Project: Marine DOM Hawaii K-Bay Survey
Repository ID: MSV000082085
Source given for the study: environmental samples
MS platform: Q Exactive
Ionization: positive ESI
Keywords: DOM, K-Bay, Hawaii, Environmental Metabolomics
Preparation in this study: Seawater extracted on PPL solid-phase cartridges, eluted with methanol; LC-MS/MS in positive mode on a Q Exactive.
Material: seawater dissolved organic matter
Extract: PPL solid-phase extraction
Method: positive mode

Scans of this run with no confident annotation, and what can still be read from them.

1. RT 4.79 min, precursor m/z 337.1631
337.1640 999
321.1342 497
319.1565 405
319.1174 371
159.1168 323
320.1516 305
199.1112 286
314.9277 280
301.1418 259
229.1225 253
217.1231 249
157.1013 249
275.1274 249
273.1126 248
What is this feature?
Best ion formula, uncertain: C18H25O6+. (p = 0.82).
Assigned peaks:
- 157.1013 C12H13+ (C6H12O6 lost)
- 159.1168 C12H15+ (C6H10O6 lost)
- 199.1112 C14H15O+ (C4H10O5 lost)
- 217.1231 C14H17O2+ (C4H8O4 lost)
- 229.1225 C15H17O2+ (C3H8O4 lost)
- 273.1126 C16H17O4+ (C2H8O2 lost)
- 275.1274 C16H19O4+ (C2H6O2 lost)
- 321.1342 C17H21O6+ (CH4 lost)
- 337.1640 C18H25O6+ precursor

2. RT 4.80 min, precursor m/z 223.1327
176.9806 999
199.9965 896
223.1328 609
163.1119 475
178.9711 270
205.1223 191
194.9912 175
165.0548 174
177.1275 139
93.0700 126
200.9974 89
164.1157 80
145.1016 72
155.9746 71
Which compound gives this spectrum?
C13H19O3+; most likely C13H18O3 as [M+H]+. No structure assigned.

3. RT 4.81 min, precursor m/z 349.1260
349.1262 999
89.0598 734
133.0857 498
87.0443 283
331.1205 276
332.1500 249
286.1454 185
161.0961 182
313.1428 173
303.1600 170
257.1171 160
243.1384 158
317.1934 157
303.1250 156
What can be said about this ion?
Low-mass fragments fit 89.0598 C4H9O2+, 87.0443 C4H7O2+. Commonly read as 89.0598 (polyethylene glycol unit), though other structures fit. No formula scored well. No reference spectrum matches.

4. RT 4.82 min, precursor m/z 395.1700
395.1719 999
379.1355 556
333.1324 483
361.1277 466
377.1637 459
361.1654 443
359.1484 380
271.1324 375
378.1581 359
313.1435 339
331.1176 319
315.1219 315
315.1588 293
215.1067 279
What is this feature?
C20H27O8+; most likely C20H26O8 as [M+H]+. No structure assigned. (p = 0.70).
Assigned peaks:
- 215.1067 C14H15O2+ (C6H12O6 lost)
- 271.1324 C17H19O3+ (C3H8O5 lost)
- 313.1435 C19H21O4+ (CH6O4 lost)
- 315.1219 C18H19O5+ (C2H8O3 lost)
- 315.1588 C19H23O4+ (CH4O4 lost)
- 331.1176 C18H19O6+ (C2H8O2 lost)
- 333.1324 C18H21O6+ (C2H6O2 lost)
- 359.1484 C20H23O6+ (2 H2O lost)
- 361.1277 C19H21O7+ (CH6O lost)
- 395.1719 C20H27O8+ precursor

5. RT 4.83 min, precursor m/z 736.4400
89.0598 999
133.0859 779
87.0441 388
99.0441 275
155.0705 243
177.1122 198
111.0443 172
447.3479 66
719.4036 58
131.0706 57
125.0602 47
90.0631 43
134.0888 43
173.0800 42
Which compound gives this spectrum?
Low-mass fragments fit 155.0705 C8H11O3+, 131.0706 C6H11O3+, 111.0443 C6H7O2+, 99.0441 C5H7O2+, 89.0598 C4H9O2+, 87.0441 C4H7O2+. Commonly read as 89.0598 (polyethylene glycol unit), though other structures fit. Formula candidates: C36H67NO12P+ (score 0.46, explains 89%); C43H62NO9+ (score 0.24, explains 89%). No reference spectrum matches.

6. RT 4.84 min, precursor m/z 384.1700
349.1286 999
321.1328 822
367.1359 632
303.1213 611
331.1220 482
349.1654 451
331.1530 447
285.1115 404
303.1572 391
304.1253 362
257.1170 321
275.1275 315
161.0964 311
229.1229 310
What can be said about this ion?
Reads as calcium adduct ion (CaC18H29N2O3Na+). (p = 0.63)

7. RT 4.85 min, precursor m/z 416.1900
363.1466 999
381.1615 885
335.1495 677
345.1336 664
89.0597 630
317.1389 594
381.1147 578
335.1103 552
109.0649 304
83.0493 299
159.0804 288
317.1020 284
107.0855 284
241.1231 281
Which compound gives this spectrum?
Best ion formula, uncertain: C19H30NO9+. This ion alone may not settle the call. (p = 0.67).
Assigned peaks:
- 83.0493 C5H7O+
- 89.0597 C4H9O2+
- 107.0855 C8H11+
- 109.0649 C7H9O+
- 159.0804 C11H11O+
- 241.1231 C16H17O2+ (C3H13NO7 lost)
- 317.1020 C17H17O6+ (C2H13NO3 lost)
- 317.1389 C18H21O5+ (CH9NO4 lost)
- 335.1495 C18H23O6+ (CH7NO3 lost)
- 345.1336 C19H21O6+ (H9NO3 lost)

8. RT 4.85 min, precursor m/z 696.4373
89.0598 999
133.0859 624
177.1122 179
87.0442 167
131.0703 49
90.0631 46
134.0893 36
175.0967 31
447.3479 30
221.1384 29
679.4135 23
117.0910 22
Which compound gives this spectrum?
[M+NH4]+ of C30H62O16, probably HO-PEG15-OH, OCCOCCOCCOCCOCCOCCOCCOCCOCCOCCOCCOCCOCCOCCOCCO. Likely class: Organooxygen compounds. (p = 0.89).
Chance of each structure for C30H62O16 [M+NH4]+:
- HO-PEG15-OH, OCCOCCOCCOCCOCCOCCOCCOCCOCCOCCOCCOCCOCCOCCOCCO, p=89%
- other, p=11%
Assigned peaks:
- 87.0442 C4H7O2+
- 89.0598 C4H9O2+ from *CCOCCO
- 131.0703 C6H11O3+
- 133.0859 C6H13O3+ from *CCOCCOCCO
- 177.1122 C8H17O4+ from *CCOCCOCCOCCO

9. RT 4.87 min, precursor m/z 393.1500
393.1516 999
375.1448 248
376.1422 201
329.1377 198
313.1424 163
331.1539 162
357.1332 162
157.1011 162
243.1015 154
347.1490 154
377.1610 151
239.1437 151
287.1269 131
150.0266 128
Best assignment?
Low-mass fragments fit 157.1011 C12H13+. No formula scored well. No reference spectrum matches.

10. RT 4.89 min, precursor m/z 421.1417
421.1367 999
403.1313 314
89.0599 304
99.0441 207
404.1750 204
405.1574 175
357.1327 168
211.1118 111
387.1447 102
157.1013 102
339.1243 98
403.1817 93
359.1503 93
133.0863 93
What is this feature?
Neutral losses: H2O to 403.1313. Low-mass fragments fit 157.1013 C12H13+, 133.0863 C6H13O3+, 99.0441 C5H7O2+, 89.0599 C4H9O2+. Commonly read as 133.0863 (polyethylene glycol unit), 89.0599 (polyethylene glycol unit), though other structures fit. Formula candidates: C21H26O7P+ (score 0.36, explains 79%). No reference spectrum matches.

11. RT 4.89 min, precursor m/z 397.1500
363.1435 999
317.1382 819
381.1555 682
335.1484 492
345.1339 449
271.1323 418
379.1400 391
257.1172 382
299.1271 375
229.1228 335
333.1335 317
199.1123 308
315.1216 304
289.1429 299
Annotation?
Likely metal adduct ion. (p = 0.77)

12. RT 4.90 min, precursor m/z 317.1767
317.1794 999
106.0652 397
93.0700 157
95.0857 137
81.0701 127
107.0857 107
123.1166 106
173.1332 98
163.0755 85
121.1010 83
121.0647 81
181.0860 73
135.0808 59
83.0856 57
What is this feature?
Low-mass fragments fit 173.1332 C13H17+, 135.0808 C9H11O+, 123.1166 C9H15+, 121.1010 C9H13+, 107.0857 C8H11+, 106.0652 C7H8N+, 95.0857 C7H11+, 93.0700 C7H9+, 83.0856 C6H11+, 81.0701 C6H9+. No formula scored well. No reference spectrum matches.

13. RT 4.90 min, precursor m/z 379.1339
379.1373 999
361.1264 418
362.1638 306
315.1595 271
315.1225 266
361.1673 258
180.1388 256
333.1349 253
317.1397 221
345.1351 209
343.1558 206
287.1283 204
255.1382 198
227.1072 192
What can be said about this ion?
Reads as calcium adduct ion (CaC14H29NO6S+). (p = 0.63)

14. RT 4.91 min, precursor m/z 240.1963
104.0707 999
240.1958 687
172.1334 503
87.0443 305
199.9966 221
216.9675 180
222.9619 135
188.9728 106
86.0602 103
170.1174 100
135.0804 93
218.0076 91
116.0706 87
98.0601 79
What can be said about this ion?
C14H26NO2+; most likely C14H25NO2 as [M+H]+. No structure assigned. (p = 0.79).
Assigned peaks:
- 86.0602 C4H8NO+ (C10H18O lost)
- 87.0443 C4H7O2+ (C10H19N lost)
- 98.0601 C5H8NO+ (C9H18O lost)
- 104.0707 C4H10NO2+ (C10H16 lost)
- 116.0706 C5H10NO2+ (C9H16 lost)
- 170.1174 C9H16NO2+ (C5H10 lost)
- 172.1334 C9H18NO2+ (C5H8 lost)
- 240.1958 C14H26NO2+ precursor

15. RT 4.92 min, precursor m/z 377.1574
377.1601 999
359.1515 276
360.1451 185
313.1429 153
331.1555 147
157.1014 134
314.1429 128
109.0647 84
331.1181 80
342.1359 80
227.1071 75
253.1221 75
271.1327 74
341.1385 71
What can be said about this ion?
C20H25O7+; most likely C20H24O7 as [M+H]+. No structure assigned. A better scan would help confirm this. (p = 0.73).
Chance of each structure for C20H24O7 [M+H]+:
- Ailanthone, C=C1C(O)C2(O)OCC34C(CC5C(C)=CC(=O)C(O)C5(C)C23)OC(=O)CC14, p=13%
- other, p=87%
Assigned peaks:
- 109.0647 C7H9O+
- 157.1014 C12H13+
- 227.1071 C15H15O2+ (C5H10O5 lost)
- 253.1221 C17H17O2+ (C3H8O5 lost)
- 271.1327 C17H19O3+ (C3H6O4 lost)
- 313.1429 C19H21O4+ (CH2O2 + H2O lost)
- 331.1181 C18H19O6+ (C2H6O lost)
- 331.1555 C19H23O5+ (CH2O2 lost)
- 341.1385 C20H21O5+ (2 H2O lost)
- 377.1601 C20H25O7+ precursor
